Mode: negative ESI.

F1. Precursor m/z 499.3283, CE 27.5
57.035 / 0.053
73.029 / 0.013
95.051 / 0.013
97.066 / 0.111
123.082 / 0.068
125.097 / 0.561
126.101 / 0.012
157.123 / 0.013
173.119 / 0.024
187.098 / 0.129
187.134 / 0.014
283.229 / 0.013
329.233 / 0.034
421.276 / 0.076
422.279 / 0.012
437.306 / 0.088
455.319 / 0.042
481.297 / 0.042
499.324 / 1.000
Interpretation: Candidate ion formulas, none certain: C27H47O8- (72% of fragment height); C28H43N4O4- (90% of fragment height). Assuming C27H47O8-: peaks explained: 329.233 C18H33O5-, 187.098 C9H15O4-, 173.119 C9H17O3-, 125.097 C8H13O-, 123.082 C8H11O-, 97.066 C6H9O-, 57.035 C3H5O-. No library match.

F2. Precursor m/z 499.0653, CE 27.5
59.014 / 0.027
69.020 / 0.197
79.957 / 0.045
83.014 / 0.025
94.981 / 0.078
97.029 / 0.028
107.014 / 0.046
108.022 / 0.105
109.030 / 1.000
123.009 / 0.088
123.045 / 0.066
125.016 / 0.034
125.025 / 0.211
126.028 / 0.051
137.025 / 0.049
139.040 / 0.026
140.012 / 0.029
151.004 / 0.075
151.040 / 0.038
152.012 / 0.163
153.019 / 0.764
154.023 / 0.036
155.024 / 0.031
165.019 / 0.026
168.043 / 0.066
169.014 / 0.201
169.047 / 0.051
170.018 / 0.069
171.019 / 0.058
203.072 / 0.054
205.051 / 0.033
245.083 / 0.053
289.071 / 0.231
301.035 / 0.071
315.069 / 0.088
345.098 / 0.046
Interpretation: Tentative composition C21H20ClO12-. Estimated probability 0.84.
Fragment ions: 345.098 = C18H17O7- | 301.035 = C15H9O7- | 289.071 = C15H13O6- | 245.083 = C14H13O4- | 203.072 = C12H11O3- | 169.014 = C7H5O5- | 153.019 = C7H5O4- | 152.012 = C7H4O4-• | 137.025 = C7H5O3- | 125.025 = C6H5O3- | 123.045 = C7H7O2- | 109.030 = C6H5O2- | 108.022 = C6H4O2-•

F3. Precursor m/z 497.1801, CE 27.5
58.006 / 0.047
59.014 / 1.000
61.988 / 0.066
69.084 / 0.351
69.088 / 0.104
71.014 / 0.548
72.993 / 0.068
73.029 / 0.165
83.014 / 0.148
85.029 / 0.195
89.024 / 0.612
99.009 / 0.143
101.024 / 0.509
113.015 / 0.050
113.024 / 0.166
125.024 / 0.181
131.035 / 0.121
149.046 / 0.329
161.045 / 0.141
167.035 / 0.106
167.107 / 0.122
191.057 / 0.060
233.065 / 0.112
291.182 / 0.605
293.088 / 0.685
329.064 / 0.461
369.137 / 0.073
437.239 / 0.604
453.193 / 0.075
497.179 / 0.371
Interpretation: Candidate ion formulas, none certain: C20H34O12P- (82% of fragment height). Assuming C20H34O12P-: peaks explained: 329.064 C10H18O10P-, 293.088 C11H17O9-, 291.182 C14H27O6-, 191.057 C7H11O6-, 167.107 C10H15O2-, 167.035 C8H7O4-, 161.045 C6H9O5-, 149.046 C5H9O5-, 131.035 C5H7O4-, 125.024 C6H5O3-, 113.024 C5H5O3-, 101.024 C4H5O3-, 99.009 C4H3O3-, 89.024 C3H5O3-, 85.029 C4H5O2-, 83.014 C4H3O2-, 73.029 C3H5O2-, 72.993 C2HO3-, 71.014 C3H3O2-, 59.014 C2H3O2-. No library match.

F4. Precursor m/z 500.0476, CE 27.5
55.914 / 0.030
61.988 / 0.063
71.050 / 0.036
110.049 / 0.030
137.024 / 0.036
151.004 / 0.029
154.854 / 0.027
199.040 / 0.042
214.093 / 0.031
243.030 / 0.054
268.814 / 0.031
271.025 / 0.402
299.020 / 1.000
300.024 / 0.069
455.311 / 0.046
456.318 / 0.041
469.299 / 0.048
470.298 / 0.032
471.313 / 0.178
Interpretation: Candidate ion formulas, none certain: C14H20N3O13P2- (67% of fragment height). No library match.

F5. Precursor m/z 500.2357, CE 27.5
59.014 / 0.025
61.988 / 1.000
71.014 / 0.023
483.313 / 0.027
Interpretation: Candidate ion formulas, none certain: C20H38NO13- (81% of fragment height). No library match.

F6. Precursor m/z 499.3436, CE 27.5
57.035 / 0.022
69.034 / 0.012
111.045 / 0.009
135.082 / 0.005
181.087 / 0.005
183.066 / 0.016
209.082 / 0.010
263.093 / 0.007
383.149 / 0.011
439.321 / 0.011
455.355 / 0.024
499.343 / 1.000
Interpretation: Ion formula C31H47O5-; adduct and structure open. Estimated probability 0.97.
Fragment ions: 499.343 = C31H47O5- (precursor) | 439.321 = C29H43O3- | 263.093 = C14H15O5- | 209.082 = C11H13O4- | 183.066 = C9H11O4- | 181.087 = C10H13O3- | 135.082 = C9H11O- | 111.045 = C6H7O2- | 69.034 = C4H5O- | 57.035 = C3H5O-

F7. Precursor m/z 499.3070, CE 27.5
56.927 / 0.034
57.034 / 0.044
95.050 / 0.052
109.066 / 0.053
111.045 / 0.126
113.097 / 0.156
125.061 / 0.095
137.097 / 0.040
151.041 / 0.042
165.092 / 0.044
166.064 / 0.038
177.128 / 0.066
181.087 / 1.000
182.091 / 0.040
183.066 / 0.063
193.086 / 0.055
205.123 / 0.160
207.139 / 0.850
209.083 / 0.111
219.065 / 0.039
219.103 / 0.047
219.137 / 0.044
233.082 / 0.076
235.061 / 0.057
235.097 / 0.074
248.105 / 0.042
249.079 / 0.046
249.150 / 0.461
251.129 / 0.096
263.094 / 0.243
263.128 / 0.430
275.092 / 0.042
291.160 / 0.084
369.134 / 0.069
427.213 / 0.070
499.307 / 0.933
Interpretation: Tentative composition C30H43O6-. Estimated probability 0.86.
Fragment ions: 499.307 = C30H43O6- (precursor) | 427.213 = C25H31O6- | 291.160 = C17H23O4- | 251.129 = C14H19O4- | 249.150 = C15H21O3- | 235.061 = C12H11O5- | 233.082 = C13H13O4- | 219.103 = C13H15O3- | 209.083 = C11H13O4- | 207.139 = C13H19O2- | 205.123 = C13H17O2- | 183.066 = C9H11O4- | 181.087 = C10H13O3- | 177.128 = C12H17O- | 165.092 = C10H13O2- | 151.041 = C8H7O3- | 137.097 = C9H13O- | 125.061 = C7H9O2- | 113.097 = C7H13O- | 111.045 = C6H7O2- | 109.066 = C7H9O- | 95.050 = C6H7O- | 57.034 = C3H5O-

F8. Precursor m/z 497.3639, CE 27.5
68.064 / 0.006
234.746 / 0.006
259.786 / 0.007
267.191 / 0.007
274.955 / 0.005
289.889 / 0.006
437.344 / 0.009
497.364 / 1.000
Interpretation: Tentative composition C32H49O4-.

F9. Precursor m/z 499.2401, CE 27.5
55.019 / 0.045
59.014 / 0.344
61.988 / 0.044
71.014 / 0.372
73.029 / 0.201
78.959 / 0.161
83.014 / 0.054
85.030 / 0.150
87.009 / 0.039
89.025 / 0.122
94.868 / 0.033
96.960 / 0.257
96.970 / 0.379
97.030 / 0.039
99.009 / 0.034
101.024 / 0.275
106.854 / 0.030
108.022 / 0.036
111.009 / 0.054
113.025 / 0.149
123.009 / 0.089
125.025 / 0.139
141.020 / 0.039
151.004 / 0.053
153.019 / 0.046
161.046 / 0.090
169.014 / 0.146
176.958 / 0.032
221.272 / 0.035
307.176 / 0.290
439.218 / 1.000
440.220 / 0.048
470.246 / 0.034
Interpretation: C21H39O13-; most likely C19H36O11 as [M+CH3COO]-. No structure assigned. Likely class: Fatty Acyls. Estimated probability 0.89.
Fragment ions: 439.218 = C19H35O11- | 307.176 = C14H27O7- | 169.014 = C7H5O5- | 161.046 = C6H9O5- | 153.019 = C7H5O4- | 125.025 = C6H5O3- | 113.025 = C5H5O3- | 111.009 = C5H3O3- | 101.024 = C4H5O3- | 89.025 = C3H5O3- | 85.030 = C4H5O2- | 83.014 = C4H3O2- | 73.029 = C3H5O2- | 71.014 = C3H3O2- | 59.014 = C2H3O2- | 55.019 = C3H3O-

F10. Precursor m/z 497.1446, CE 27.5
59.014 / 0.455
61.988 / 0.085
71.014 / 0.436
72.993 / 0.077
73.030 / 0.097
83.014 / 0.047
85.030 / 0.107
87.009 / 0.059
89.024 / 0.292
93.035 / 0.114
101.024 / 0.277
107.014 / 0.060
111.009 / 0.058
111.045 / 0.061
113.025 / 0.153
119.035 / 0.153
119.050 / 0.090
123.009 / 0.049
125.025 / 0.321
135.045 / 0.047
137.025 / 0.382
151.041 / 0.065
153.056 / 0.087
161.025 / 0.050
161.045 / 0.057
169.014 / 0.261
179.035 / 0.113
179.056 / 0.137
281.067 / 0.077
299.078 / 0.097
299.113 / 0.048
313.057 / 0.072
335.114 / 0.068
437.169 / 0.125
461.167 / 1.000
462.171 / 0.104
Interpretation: Tentative composition C20H30ClO12-. Estimated probability 0.63.
Fragment ions: 461.167 = C20H29O12- | 437.169 = C18H29O12- | 335.114 = C17H19O7- | 299.078 = C13H15O8- | 179.056 = C6H11O6- | 179.035 = C9H7O4- | 169.014 = C7H5O5- | 161.045 = C6H9O5- | 161.025 = C9H5O3- | 153.056 = C8H9O3- | 151.041 = C8H7O3- | 137.025 = C7H5O3- | 135.045 = C8H7O2- | 125.025 = C6H5O3- | 119.050 = C8H7O- | 119.035 = C4H7O4- | 113.025 = C5H5O3- | 111.045 = C6H7O2- | 111.009 = C5H3O3- | 101.024 = C4H5O3- | 93.035 = C6H5O- | 89.024 = C3H5O3- | 87.009 = C3H3O3- | 85.030 = C4H5O2- | 83.014 = C4H3O2- | 73.030 = C3H5O2- | 72.993 = C2HO3- | 71.014 = C3H3O2- | 59.014 = C2H3O2-

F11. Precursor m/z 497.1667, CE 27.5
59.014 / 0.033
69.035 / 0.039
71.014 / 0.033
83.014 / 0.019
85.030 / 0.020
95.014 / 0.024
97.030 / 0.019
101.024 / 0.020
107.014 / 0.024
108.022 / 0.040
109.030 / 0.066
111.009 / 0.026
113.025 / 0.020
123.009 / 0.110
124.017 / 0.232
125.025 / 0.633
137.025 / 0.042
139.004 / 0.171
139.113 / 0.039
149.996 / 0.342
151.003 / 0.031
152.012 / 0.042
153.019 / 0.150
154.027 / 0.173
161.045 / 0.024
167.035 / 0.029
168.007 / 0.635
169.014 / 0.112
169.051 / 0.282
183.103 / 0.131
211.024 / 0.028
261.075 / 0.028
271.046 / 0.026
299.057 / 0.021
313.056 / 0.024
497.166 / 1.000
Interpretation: Likely cypellocarpin A, CC(C)(O)C1CC=C(C(=O)OCC2OC(Oc3cc(C(=O)O)cc(O)c3O)C(O)C(O)C2O)CC1 or a close isomer (C23H30O12, [M-H]-). Estimated probability 0.77.
Fragment ions: 497.166 = C23H29O12- (precursor) | 271.046 = C11H11O8- | 211.024 = C9H7O6- | 183.103 = C10H15O3- | 169.051 = C8H9O4- | 169.014 = C7H5O5- | 168.007 = C7H4O5-• | 167.035 = C8H7O4- | 154.027 = C7H6O4-• | 153.019 = C7H5O4- | 139.113 = C9H15O- | 137.025 = C7H5O3- | 125.025 = C6H5O3- | 124.017 = C6H4O3-• | 111.009 = C5H3O3- | 109.030 = C6H5O2- | 71.014 = C3H3O2- | 69.035 = C4H5O- | 59.014 = C2H3O2-

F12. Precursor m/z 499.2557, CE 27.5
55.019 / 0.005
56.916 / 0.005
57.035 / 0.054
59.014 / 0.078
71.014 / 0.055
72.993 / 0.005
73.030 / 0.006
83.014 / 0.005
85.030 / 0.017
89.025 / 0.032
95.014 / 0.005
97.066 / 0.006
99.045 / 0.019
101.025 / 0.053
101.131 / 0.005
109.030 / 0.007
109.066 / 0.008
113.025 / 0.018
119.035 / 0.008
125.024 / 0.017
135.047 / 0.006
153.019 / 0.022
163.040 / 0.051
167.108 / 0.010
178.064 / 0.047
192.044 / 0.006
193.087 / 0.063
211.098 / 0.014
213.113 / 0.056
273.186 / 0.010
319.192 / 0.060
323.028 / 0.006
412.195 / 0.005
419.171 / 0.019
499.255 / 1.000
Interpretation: C25H39O10-; most likely C25H40O10 as [M-H]-. No structure assigned. Estimated probability 0.78.
Fragment ions: 499.255 = C25H39O10- (precursor) | 419.171 = C22H27O8- | 319.192 = C19H27O4- | 273.186 = C18H25O2- | 213.113 = C11H17O4- | 211.098 = C11H15O4- | 193.087 = C11H13O3- | 178.064 = C10H10O3-• | 167.108 = C10H15O2- | 163.040 = C9H7O3- | 153.019 = C7H5O4- | 125.024 = C6H5O3- | 119.035 = C4H7O4- | 113.025 = C5H5O3- | 109.066 = C7H9O- | 109.030 = C6H5O2- | 101.025 = C4H5O3- | 99.045 = C5H7O2- | 97.066 = C6H9O- | 95.014 = C5H3O2- | 89.025 = C3H5O3- | 85.030 = C4H5O2- | 83.014 = C4H3O2- | 73.030 = C3H5O2- | 72.993 = C2HO3- | 71.014 = C3H3O2- | 59.014 = C2H3O2- | 57.035 = C3H5O- | 55.019 = C3H3O-

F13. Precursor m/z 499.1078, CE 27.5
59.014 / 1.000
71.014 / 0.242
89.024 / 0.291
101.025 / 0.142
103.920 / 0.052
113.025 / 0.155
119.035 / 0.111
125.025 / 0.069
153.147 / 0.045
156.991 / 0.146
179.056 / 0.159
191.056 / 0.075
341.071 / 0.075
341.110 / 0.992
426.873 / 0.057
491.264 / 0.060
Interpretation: Candidate ion formulas, none certain: C15H24N4O13P- (86% of fragment height). Assuming C15H24N4O13P-: main product ions: 341.071 C5H18N4O11P-, 179.056 C6H11O6-, 156.991 C2H6O6P-, 125.025 C6H5O3-, 119.035 C4H7O4-, 113.025 C5H5O3-, 101.025 C4H5O3-, 89.024 C3H5O3-, 71.014 C3H3O2-, 59.014 C2H3O2-. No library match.

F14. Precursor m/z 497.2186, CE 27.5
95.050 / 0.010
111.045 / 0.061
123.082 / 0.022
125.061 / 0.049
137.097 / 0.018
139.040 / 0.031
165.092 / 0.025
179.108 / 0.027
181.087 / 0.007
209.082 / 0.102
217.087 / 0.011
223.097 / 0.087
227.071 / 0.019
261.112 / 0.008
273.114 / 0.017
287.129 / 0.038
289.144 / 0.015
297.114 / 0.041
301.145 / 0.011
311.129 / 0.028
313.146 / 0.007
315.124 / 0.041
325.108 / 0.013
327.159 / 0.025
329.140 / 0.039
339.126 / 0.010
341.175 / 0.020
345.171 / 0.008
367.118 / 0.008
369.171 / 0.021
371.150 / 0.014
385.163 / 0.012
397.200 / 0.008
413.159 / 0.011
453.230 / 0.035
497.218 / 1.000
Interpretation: C28H33O8-; most likely C28H34O8 as [M-H]-. No structure assigned. Estimated probability 0.81.
Ranked candidates for C28H34O8 [M-H]-: CCCC(=O)C1=C(O)C(Cc2c(O)c3c(c(C(=O)CCC)c2O)OC(C)(C)C=C3)=C(O)C(C)(C)C1=O, p=0.05 | Uliginosin B, CC(C)C(=O)C1=C(O)C(Cc2c(O)c3c(c(C(=O)C(C)C)c2O)OC(C)(C)C=C3)=C(O)C(C)(C)C1=O, p=0.05 | mallotophilippen A, CCC(C)C(=O)c1c(O)c(Cc2c(O)c(C)c(O)c(C(=O)C(C)C)c2O)c(O)c2c1OC(C)(C)C=C2, p=0.05 | Drumnondin A, CCCC(=O)C1=C(O)C(C)(C)C(O)=C(Cc2c(O)c3c(c(C(=O)CCC)c2O)OC(C)(C)C=C3)C1=O, p=0.04 | CC(C)C(=O)C1=C(O)C(C)(C)C(O)=C(Cc2c(O)c(C(=O)C(C)C)c(O)c3c2OC(C)(C)C=C3)C1=O, p=0.03 | none of these, p=0.78
Fragment ions: 497.218 = C28H33O8- (precursor) | 453.230 = C27H33O6- | 371.150 = C21H23O6- | 369.171 = C22H25O5- | 367.118 = C21H19O6- | 345.171 = C20H25O5- | 341.175 = C21H25O4- | 329.140 = C19H21O5- | 325.108 = C19H17O5- | 315.124 = C18H19O5- | 313.146 = C19H21O4- | 311.129 = C19H19O4- | 301.145 = C18H21O4- | 297.114 = C18H17O4- | 287.129 = C17H19O4- | 273.114 = C16H17O4- | 227.071 = C14H11O3- | 223.097 = C12H15O4- | 217.087 = C13H13O3- | 209.082 = C11H13O4- | 181.087 = C10H13O3- | 179.108 = C11H15O2- | 165.092 = C10H13O2- | 139.040 = C7H7O3- | 137.097 = C9H13O- | 125.061 = C7H9O2- | 123.082 = C8H11O- | 111.045 = C6H7O2- | 95.050 = C6H7O-

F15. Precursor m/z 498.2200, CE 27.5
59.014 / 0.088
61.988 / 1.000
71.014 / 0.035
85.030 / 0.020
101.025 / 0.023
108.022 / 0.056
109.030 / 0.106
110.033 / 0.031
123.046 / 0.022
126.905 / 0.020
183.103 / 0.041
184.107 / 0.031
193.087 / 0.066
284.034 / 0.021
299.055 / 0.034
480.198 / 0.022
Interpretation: Fragments with one fitting formula: 109.030 C6H5O2-, 59.014 C2H3O2-. No confident formula. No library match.

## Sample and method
Species named by the depositors: Callistemon rigidus
MS platform: Q Exactive
Dataset: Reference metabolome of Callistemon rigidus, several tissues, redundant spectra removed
